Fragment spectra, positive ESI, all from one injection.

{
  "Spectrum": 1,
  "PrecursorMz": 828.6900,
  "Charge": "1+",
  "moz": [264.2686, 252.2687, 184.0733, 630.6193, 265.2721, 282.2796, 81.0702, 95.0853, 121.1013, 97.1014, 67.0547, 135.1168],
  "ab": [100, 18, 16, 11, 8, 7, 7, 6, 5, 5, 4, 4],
  "ann": ["C18H34N+", "C17H34N+", "C9H12O4+•", "C42H80NO2+", "", "C18H36NO+", "C6H9+", "C7H11+", "", "C7H13+", "C5H7+", "C10H15+"]
}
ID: Likely formula C48H93NO9 ([M+H]+, ion C48H94NO9+). Likely class: Sphingolipids. RT = 455 s

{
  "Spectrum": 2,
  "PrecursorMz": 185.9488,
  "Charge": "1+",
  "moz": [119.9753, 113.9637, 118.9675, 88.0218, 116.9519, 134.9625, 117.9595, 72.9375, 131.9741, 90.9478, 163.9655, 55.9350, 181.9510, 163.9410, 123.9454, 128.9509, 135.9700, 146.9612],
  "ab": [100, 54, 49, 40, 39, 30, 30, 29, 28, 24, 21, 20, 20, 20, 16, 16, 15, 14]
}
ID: Reads as inorganic or metal-containing ion. RT = 540 s

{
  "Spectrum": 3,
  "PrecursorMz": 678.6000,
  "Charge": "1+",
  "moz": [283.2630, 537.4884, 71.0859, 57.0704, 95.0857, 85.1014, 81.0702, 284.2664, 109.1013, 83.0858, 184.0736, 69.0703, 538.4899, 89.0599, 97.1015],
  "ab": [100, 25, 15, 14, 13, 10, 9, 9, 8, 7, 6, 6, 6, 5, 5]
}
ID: Small ions: 109.1013 C8H13+, 95.0857 C7H11+, 85.1014 C6H13+, 83.0858 C6H11+, 81.0702 C6H9+, 71.0859 C5H11+, 69.0703 C5H9+, 57.0704 C4H9+. Ranked ion formulas (unconfirmed): C42H80NO5+, score 0.39. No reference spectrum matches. RT = 459 s

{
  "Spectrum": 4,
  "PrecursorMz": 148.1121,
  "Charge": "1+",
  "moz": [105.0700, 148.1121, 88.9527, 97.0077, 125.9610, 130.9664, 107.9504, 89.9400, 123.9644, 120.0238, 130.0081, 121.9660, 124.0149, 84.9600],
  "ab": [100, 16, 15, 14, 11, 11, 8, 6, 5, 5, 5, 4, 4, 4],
  "ann": ["C8H9+ (loss of C2H5N)", "C10H14N+ precursor", "", "", "", "", "", "", "", "", "", "", "", ""]
}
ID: Ion formula probably C10H14N+. RT = 499 s

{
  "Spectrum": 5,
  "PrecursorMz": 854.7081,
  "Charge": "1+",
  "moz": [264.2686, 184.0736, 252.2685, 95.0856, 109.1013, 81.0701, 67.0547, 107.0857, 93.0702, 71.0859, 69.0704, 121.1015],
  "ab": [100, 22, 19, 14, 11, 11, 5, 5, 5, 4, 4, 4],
  "ann": ["C18H34N+", "C9H12O4+•", "C17H34N+", "C7H11+", "C8H13+", "C6H9+", "C5H7+", "C8H11+", "C7H9+", "C5H11+", "C5H9+", ""]
}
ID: Ion formula probably C50H96NO9+. RT = 455 s

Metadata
Source: Homo sapiens
MS platform: Q Exactive
Material: arm skin
Extract: ethanol-water (9:1)
Clinical group: healthy
Method: C18 positive ESI, Q Exactive
Title: Amerindians UrbanizationGradient
